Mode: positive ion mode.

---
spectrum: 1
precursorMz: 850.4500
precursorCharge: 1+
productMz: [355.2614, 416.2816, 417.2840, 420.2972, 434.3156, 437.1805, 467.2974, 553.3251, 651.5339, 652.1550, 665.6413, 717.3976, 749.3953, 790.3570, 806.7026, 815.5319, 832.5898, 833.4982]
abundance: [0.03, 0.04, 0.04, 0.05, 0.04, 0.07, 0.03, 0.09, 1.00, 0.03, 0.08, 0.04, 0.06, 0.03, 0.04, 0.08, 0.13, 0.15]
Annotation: Best ion formula, uncertain: C42H69NNaO15+. This scan alone may not settle the call. Much of the strong signal is not assigned to this ion. Retention 10.8 min.

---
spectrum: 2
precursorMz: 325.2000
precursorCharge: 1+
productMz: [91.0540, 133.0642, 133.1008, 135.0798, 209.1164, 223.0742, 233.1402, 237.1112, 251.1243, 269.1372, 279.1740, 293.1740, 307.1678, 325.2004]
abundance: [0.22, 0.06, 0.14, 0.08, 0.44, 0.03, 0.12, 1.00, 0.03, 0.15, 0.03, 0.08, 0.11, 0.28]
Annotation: Neutral losses: C4H8 to 269.1372. Best ion formula, uncertain: C18H29O5+. This scan alone may not settle the call. Confidence 0.52. Retention 11.9 min.

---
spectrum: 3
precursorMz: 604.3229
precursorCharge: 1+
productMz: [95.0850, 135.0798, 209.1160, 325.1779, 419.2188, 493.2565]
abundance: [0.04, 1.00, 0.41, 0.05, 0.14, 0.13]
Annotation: [M+NH4]+ of C36H42O7, probably CC(C)(c1ccc(O)cc1)c1ccc(OCC(O)COc2ccc(C(C)(C)c3ccc(OCC(O)CO)cc3)cc2)cc1. Class: Benzene and substituted derivatives. Confidence 0.75. Retention 11.2 min.
Possible structures for C36H42O7 [M+NH4]+ (probability): 75% CC(C)(c1ccc(O)cc1)c1ccc(OCC(O)COc2ccc(C(C)(C)c3ccc(OCC(O)CO)cc3)cc2)cc1; 4% CC(C)(c1ccc(OCC(O)CO)cc1)c1ccc(Oc2ccc(C(C)(C)c3ccc(OCC(O)CO)cc3)cc2)cc1; 21% none of these

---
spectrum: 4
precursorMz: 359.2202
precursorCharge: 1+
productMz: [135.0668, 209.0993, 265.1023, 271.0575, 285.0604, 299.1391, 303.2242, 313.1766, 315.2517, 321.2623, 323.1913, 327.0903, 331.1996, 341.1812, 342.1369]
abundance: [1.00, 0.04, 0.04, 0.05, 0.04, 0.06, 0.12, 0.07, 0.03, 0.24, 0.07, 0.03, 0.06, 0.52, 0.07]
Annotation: Ion formula C22H31O4+; adduct and structure open. This scan alone may not settle the call. Much of the strong signal is not assigned to this ion. Retention 12.0 min.

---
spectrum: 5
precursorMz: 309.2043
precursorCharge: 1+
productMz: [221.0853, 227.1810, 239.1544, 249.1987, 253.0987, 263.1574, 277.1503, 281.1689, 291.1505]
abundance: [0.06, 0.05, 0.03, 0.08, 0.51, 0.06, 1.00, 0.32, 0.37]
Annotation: Ion formula C18H29O4+; adduct and structure open. This scan alone may not settle the call. Much of the strong signal is not assigned to this ion. Retention 11.7 min.

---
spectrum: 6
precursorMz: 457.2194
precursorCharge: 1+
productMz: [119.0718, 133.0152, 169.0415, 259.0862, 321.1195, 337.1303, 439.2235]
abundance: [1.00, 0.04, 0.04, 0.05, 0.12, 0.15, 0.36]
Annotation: Best ion formula, uncertain: C26H33O7+. This ion alone may not settle the call. Much of the strong signal is not assigned to this ion. Retention 11.4 min.

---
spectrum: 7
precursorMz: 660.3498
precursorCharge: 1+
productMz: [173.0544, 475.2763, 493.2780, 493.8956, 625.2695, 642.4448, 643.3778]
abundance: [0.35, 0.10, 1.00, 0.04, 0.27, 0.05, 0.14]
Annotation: [M+NH4]+ of C39H46O8, probably CC(C)(c1ccc(OCC(O)CO)cc1)c1ccc(OCC(O)COc2ccc(C(C)(C)c3ccc(OCC4CO4)cc3)cc2)cc1. Class: Benzene and substituted derivatives. This scan alone may not settle the call. Confidence 0.72. Retention 11.6 min.
Possible structures for C39H46O8 [M+NH4]+ (probability): 72% CC(C)(c1ccc(OCC(O)CO)cc1)c1ccc(OCC(O)COc2ccc(C(C)(C)c3ccc(OCC4CO4)cc3)cc2)cc1; 28% none of these

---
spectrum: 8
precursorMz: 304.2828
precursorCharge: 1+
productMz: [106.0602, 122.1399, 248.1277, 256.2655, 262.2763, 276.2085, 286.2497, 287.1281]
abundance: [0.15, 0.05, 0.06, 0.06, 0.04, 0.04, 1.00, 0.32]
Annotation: Ion formula C17H38NO3+; adduct and structure open. This scan alone may not settle the call. Confidence 0.96. Retention 11.8 min.

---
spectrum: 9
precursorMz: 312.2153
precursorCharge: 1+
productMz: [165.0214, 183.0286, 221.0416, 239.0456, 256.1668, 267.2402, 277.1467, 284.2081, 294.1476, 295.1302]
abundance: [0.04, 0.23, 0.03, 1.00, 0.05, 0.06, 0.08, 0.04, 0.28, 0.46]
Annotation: Best ion formula, uncertain: C17H30NO4+. Much of the strong signal is not assigned to this ion. Retention 11.4 min.

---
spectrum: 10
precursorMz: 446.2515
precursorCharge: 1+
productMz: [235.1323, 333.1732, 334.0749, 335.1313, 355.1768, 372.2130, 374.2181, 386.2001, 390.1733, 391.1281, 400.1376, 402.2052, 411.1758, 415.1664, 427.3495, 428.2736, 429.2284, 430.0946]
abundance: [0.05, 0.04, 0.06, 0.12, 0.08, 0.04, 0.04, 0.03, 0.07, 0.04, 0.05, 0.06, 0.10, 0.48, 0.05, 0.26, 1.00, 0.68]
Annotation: Best ion formula, uncertain: C25H36NO6+. This scan alone may not settle the call. Much of the strong signal is not assigned to this ion. Retention 12.0 min.

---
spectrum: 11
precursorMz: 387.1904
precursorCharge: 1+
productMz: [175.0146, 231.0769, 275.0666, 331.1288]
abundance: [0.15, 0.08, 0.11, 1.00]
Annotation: Neutral losses: C4H8 to 331.1288. Formula candidates: C19H32O6P+, score 0.33. Retention 11.3 min.

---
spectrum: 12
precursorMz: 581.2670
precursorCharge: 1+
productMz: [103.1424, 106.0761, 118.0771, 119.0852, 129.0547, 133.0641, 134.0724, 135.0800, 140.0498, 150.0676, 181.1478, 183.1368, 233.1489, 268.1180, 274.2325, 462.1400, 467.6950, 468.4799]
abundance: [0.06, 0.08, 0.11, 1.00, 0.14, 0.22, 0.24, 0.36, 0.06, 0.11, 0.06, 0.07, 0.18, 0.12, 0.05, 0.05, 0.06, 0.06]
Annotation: Low-mass fragments fit 135.0800 C9H11O+, 129.0547 C6H9O3+, 119.0852 C9H11+. Retention 11.8 min.

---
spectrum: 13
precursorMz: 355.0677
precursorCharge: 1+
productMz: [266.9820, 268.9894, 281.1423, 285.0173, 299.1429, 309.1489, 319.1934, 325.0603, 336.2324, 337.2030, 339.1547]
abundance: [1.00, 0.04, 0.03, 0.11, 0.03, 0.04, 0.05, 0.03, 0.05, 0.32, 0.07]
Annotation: Reads as siloxane background ion. This scan alone may not settle the call. Confidence 0.93. Retention 11.1 min.

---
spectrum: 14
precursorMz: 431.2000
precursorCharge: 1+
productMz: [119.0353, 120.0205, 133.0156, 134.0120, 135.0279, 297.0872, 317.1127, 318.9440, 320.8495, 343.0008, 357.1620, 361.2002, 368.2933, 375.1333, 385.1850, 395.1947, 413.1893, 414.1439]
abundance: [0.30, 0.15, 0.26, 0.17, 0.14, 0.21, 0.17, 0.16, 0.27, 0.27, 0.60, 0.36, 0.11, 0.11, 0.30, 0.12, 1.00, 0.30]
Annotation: Neutral losses: H2O to 413.1893. Best ion formula, uncertain: C22H32NaO7+. This scan alone may not settle the call. Much of the strong signal is not assigned to this ion. Retention 11.7 min.

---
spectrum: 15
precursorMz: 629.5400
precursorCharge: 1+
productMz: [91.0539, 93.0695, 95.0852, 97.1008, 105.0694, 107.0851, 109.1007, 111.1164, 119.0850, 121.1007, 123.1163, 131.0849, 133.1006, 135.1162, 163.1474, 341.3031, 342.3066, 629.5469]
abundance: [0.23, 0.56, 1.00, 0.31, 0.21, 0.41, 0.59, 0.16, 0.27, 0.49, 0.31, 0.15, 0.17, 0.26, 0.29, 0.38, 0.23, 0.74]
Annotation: Low-mass fragments fit 121.1007 C9H13+, 109.1007 C8H13+, 107.0851 C8H11+, 95.0852 C7H11+, 93.0695 C7H9+. Retention 10.9 min.

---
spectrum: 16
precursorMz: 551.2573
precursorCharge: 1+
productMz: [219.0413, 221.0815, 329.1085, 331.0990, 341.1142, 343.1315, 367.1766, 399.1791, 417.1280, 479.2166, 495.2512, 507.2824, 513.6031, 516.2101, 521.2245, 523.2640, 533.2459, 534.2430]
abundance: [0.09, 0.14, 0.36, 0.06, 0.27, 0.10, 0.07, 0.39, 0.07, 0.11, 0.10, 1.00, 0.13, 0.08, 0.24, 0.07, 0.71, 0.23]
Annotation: Neutral losses: H2O to 533.2459. Best ion formula, uncertain: C30H40NaO8+. This scan alone may not settle the call. Retention 11.3 min.

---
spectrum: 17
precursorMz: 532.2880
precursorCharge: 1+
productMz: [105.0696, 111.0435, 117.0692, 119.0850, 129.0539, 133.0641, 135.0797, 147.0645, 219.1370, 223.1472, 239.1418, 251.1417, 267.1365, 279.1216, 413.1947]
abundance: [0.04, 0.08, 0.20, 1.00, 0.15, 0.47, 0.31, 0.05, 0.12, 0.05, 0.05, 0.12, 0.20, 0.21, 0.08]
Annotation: Low-mass fragments fit 135.0797 C9H11O+, 129.0539 C6H9O3+, 119.0850 C9H11+, 117.0692 C9H9+, 111.0435 C6H7O2+. Formula candidates: C29H42NO8+, score 0.87. Retention 12.0 min.

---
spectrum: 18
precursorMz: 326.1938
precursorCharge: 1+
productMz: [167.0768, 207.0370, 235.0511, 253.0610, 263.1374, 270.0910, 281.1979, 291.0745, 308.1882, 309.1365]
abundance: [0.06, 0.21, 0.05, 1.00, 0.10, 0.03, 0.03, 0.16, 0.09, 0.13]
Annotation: Ion formula C17H28NO5+; adduct and structure open. This scan alone may not settle the call. Much of the strong signal is not assigned to this ion. Retention 11.3 min.

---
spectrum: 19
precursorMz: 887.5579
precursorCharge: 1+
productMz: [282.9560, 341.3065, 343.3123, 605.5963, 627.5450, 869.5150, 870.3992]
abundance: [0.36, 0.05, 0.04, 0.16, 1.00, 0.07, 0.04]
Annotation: Likely the lipid PI 36:1 (C45H85O13P, [M+Na]+). This scan alone may not settle the call. Confidence 0.72. Retention 11.2 min.

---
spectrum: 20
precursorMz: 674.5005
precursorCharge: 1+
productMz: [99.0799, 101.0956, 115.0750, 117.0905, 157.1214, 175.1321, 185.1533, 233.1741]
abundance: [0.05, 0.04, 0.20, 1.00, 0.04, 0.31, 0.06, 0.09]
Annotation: Fragments: 175.1321 C9H19O3+, 117.0905 C6H13O2+. [M+NH4]+ of C33H68O12, probably PPG (11), CC(O)COC(C)COC(C)COC(C)COC(C)COC(C)COC(C)COC(C)COC(C)COC(C)COC(C)CO. Class: Organooxygen compounds. Confidence 0.70. Retention 10.9 min.
Possible structures for C33H68O12 [M+NH4]+ (probability): 70% PPG (11), CC(O)COC(C)COC(C)COC(C)COC(C)COC(C)COC(C)COC(C)COC(C)COC(C)COC(C)CO; 30% none of these

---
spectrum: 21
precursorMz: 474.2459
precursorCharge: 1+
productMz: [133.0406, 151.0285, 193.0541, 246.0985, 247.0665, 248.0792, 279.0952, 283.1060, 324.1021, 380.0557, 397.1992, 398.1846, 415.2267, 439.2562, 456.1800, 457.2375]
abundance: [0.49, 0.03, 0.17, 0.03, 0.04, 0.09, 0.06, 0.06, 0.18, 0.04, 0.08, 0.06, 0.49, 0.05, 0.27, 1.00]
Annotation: Best ion formula, uncertain: C26H36NO7+. This scan alone may not settle the call. Much of the strong signal is not assigned to this ion. Retention 11.4 min.

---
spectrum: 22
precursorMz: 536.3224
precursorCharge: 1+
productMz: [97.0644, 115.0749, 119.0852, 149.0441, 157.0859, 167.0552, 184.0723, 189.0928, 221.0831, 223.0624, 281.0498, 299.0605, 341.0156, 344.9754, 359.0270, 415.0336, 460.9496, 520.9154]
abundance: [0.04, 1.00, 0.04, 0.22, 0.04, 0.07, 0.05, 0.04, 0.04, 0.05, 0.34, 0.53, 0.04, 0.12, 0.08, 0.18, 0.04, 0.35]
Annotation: Low-mass fragments fit 149.0441 C5H9O5+, 115.0749 C6H11O2+. Retention 11.8 min.

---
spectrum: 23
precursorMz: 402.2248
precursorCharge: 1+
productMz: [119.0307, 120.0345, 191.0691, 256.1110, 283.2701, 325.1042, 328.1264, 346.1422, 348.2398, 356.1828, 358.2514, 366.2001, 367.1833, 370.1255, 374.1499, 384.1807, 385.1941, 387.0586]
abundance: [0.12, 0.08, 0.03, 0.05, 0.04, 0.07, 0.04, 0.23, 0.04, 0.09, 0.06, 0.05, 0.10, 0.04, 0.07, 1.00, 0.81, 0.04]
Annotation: Best ion formula, uncertain: C23H32NO5+. This scan alone may not settle the call. Much of the strong signal is not assigned to this ion. Retention 11.4 min.

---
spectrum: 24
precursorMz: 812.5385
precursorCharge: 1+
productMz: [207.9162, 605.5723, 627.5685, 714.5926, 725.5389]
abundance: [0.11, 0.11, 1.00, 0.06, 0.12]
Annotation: Best ion formula, uncertain: C44H79NO10P+. Retention 12.0 min.

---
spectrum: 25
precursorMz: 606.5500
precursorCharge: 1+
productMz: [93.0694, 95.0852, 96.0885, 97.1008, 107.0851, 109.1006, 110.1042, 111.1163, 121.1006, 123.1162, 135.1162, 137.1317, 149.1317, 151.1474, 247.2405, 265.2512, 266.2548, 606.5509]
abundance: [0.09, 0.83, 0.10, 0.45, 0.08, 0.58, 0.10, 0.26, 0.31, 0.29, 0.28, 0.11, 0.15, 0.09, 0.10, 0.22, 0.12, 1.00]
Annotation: Low-mass fragments fit 123.1162 C9H15+, 121.1006 C9H13+, 109.1006 C8H13+, 97.1008 C7H13+, 95.0852 C7H11+. Retention 11.5 min.

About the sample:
Source: Homo sapiens
Instrument: LTQ Orbitrap Velos
Study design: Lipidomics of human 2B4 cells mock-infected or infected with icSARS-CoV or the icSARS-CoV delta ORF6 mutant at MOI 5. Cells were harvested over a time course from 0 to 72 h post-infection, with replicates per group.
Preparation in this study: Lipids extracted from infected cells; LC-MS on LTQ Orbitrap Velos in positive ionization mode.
Treatment: icSARS-CoV infection
Strain: 2B4
Dose: MOI 5
Time: 24 h post-infection
Method: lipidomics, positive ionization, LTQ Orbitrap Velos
Material: cells
Study: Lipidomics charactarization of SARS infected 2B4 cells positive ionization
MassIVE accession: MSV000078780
